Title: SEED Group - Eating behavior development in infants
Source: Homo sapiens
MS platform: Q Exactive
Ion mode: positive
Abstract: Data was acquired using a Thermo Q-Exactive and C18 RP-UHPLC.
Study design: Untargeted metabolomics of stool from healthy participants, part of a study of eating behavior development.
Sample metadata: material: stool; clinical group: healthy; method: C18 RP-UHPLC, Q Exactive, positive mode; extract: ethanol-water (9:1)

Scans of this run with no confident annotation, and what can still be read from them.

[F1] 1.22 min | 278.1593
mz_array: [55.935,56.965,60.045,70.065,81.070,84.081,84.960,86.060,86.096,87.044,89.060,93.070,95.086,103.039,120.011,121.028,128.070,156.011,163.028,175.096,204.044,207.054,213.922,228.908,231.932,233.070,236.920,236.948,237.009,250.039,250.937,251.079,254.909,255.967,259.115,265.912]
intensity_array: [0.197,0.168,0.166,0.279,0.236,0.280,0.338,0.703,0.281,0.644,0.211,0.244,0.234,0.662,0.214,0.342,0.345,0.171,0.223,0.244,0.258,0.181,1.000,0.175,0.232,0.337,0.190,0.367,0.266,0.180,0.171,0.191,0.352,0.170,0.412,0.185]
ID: Best ion formula, uncertain: C12H24NO6+. A better scan would help confirm this. Some main peaks are unassigned, so the spectrum may be mixed.

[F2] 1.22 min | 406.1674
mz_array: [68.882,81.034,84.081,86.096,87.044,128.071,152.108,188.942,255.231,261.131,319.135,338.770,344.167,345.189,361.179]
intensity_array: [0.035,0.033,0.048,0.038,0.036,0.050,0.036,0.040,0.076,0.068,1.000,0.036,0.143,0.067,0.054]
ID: Candidate ion formulas, none certain: C21H28NO5S+ 0.46.

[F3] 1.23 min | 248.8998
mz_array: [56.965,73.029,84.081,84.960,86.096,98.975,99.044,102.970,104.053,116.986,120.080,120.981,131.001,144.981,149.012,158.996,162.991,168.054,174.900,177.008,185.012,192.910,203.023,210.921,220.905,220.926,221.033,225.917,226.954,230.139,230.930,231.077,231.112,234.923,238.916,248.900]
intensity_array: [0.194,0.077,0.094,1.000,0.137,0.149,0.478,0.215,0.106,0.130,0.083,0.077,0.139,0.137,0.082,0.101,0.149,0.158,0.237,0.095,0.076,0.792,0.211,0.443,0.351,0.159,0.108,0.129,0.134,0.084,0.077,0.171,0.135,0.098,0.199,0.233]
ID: Precursor loses CO to 220.905, C2H2O3 to 174.900.

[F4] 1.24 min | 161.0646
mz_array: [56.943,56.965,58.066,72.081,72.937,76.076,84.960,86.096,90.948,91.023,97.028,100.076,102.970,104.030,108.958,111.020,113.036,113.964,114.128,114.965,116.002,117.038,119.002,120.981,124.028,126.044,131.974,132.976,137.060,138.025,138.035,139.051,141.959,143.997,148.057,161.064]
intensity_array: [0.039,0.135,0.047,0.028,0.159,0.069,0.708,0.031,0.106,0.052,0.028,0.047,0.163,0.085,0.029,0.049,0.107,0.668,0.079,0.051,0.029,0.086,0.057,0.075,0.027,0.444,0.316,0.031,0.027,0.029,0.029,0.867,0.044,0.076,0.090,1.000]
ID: No confident match or formula.

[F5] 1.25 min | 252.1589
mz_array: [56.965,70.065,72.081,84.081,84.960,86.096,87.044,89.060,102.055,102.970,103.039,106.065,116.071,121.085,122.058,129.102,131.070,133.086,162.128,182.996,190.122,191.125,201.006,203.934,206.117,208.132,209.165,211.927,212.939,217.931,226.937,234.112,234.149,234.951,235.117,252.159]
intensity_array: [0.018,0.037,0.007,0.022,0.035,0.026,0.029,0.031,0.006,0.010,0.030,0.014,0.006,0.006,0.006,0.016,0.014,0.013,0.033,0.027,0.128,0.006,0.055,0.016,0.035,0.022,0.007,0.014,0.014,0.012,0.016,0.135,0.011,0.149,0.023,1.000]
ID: Best ion formula, uncertain: C14H22NO3+. A better scan would help confirm this.

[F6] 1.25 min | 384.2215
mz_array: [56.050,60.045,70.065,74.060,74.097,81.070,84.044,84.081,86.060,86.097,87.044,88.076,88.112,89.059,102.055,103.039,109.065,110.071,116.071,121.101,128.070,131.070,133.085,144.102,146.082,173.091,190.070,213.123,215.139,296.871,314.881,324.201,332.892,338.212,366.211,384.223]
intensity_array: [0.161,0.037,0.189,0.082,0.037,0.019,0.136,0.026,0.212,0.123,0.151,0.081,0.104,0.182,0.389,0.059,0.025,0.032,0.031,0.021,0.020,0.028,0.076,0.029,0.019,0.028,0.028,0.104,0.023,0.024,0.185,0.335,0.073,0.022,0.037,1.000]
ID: Precursor loses C2H4O2 to 324.201. Candidate ion formulas, none certain: C16H34NO9+ 0.90; C15H31N5NaO5+ 0.09. Assuming C16H34NO9+: fragment formulas: 366.211 C16H32NO8+, 324.201 C14H30NO7+, 190.070 C7H12NO5+, 146.082 C6H12NO3+, 144.102 C7H14NO2+, 131.070 C6H11O3+, 128.070 C6H10NO2+, 121.101 C9H13+, 116.071 C5H10NO2+, 109.065 C7H9O+, 103.039 C4H7O3+, 102.055 C4H8NO2+, 89.059 C4H9O2+, 88.112 C5H14N+, 88.076 C4H10NO+, 87.044 C4H7O2+, 86.097 C5H12N+, 86.060 C4H8NO+, 84.081 C5H10N+, 84.044 C4H6NO+, 81.070 C6H9+, 74.097 C4H12N+, 74.060 C3H8NO+, 70.065 C4H8N+, 60.045 C2H6NO+, 56.050 C3H6N+.

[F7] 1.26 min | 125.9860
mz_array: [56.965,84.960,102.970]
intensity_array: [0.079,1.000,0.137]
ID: Reads as calcium adduct ion (CaC3H4NO2+). Confidence 0.65.

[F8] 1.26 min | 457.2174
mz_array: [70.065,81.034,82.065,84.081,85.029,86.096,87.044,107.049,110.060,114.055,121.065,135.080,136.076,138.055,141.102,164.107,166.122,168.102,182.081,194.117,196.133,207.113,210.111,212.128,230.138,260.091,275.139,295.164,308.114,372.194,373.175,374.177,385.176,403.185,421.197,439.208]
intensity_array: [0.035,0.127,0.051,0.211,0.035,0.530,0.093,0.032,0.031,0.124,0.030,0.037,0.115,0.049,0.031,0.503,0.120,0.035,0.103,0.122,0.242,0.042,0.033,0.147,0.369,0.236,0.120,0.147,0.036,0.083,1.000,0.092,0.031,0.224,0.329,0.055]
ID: Likely formula C21H32N2O9 ([M+H]+, ion C21H33N2O9+). Confidence 0.78.
Peak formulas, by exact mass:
  81.034 C5H5O+
  82.065 C5H8N+
  84.081 C5H10N+
  86.096 C5H12N+
  87.044 C4H7O2+
  114.055 C5H8NO2+
  136.076 C8H10NO+
  138.055 C7H8NO2+
  164.107 C10H14NO+
  166.122 C10H16NO+
  182.081 C9H12NO3+
  194.117 C11H16NO2+
  196.133 C11H18NO2+
  207.113 C11H15N2O2+
  212.128 C11H18NO3+
  230.138 C11H20NO4+
  275.139 C15H19N2O3+
  295.164 C15H23N2O4+
  373.175 C20H25N2O5+ (loss of CH8O4)
  403.185 C21H27N2O6+ (loss of 3 H2O)
  421.197 C21H29N2O7+ (loss of 2 H2O)
  439.208 C21H31N2O8+ (loss of H2O)
